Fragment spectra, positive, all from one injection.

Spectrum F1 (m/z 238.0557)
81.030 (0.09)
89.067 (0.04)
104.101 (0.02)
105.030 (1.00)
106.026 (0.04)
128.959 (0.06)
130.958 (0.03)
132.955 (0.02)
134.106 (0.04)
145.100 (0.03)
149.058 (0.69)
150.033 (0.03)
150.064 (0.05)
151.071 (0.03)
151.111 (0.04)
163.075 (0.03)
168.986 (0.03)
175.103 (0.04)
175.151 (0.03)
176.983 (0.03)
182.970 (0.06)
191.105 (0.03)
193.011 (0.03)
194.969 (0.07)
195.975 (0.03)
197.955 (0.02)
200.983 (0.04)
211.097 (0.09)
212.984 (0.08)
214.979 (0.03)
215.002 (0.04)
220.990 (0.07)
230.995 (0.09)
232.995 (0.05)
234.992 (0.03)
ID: Not annotated. Eluted at 176 s.

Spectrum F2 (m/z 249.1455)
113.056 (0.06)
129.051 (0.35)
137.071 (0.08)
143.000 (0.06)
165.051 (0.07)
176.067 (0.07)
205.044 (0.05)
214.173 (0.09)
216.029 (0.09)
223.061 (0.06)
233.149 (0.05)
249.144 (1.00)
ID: Ion formula probably C13H22NaO3+. This ion alone may not settle the call. Eluted at 182 s.

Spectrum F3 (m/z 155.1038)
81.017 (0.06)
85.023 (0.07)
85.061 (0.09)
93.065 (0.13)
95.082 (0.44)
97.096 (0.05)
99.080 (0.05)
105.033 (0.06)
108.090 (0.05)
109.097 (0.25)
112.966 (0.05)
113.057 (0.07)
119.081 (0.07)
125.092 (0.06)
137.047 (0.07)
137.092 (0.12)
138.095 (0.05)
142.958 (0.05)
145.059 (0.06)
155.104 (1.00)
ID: Precursor loses H2O to 137.092, C3H6 to 113.057, CH2O2 to 109.097, C2H4O2 to 95.082. Eluted at 187 s.

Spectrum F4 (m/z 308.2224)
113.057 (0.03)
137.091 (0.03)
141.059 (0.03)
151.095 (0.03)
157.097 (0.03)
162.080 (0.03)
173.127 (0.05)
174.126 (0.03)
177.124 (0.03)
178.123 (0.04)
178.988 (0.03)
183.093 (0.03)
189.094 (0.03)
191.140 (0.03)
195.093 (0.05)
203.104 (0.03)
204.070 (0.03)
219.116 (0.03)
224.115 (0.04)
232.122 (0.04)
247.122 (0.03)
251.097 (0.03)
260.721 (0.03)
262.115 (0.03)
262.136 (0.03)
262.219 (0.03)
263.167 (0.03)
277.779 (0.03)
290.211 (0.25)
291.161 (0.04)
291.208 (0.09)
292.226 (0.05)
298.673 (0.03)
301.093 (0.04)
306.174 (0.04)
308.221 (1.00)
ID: Ion formula probably C18H30NO3+. Eluted at 189 s.

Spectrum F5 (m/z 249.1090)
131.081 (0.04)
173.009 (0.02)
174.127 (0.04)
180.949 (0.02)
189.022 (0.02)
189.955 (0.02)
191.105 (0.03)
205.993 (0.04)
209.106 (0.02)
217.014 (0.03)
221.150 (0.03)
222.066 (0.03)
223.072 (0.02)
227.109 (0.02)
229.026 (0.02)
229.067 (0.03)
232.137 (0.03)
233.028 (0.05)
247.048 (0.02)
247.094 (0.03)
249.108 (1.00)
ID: The ion is C12H18NaO4+. This ion alone may not settle the call. Eluted at 189 s.

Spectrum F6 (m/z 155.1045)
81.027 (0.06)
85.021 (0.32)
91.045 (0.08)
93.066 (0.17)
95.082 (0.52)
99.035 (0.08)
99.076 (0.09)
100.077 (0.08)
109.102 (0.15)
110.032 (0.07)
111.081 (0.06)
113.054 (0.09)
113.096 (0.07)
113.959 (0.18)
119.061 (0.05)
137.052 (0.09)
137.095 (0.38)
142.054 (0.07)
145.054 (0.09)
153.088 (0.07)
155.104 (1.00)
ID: Ion formula probably C7H16NaO2+. A better scan would help confirm this. Eluted at 194 s.

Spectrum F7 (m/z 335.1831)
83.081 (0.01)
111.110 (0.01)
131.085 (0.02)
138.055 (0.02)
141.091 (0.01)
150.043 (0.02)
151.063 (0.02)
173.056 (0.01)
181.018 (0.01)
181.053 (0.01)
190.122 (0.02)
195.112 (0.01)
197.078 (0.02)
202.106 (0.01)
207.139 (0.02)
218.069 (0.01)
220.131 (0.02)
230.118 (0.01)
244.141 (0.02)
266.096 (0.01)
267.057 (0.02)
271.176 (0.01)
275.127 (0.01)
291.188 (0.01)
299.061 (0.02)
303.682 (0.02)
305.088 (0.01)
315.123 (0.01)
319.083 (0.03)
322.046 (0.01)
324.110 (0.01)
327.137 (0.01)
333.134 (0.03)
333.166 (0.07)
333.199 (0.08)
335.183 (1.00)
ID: Ion formula probably C17H28NaO5+. This ion alone may not settle the call. Eluted at 194 s.

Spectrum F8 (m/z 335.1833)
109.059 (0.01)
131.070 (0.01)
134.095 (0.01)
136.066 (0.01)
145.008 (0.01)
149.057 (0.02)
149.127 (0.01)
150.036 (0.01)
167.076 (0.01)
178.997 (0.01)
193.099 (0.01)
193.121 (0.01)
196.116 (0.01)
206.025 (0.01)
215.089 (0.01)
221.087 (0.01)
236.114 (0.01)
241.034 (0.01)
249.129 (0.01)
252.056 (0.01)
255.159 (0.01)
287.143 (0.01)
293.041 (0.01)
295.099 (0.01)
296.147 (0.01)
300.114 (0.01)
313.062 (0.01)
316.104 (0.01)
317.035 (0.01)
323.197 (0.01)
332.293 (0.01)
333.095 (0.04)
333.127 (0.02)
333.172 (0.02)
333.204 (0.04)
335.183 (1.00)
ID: Ion formula probably C17H28NaO5+. This ion alone may not settle the call. Eluted at 194 s.

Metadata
Sample origin: Homo sapiens
Instrument: maXis
Clinical group: healthy
Material: skin
Project: DrugMetabolism
